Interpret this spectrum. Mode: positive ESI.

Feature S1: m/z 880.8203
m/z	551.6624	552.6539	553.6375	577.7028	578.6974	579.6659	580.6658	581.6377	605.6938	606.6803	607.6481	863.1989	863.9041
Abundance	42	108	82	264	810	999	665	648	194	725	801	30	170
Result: Tentative composition C55H108NO6+. What was isolated is the M+2 isotope of that ion. Elutes at 4314 s.

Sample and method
Organism or sample type: Homo sapiens
Instrument: LTQ Orbitrap Velos
Preparation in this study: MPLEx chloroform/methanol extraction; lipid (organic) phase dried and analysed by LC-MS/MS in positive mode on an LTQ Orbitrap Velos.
Method: lipidomics, positive mode
Time: 12 hours
Treatment: MERS-CoV delta16 mutant infection
Material: Calu-3 2B4 cells
Data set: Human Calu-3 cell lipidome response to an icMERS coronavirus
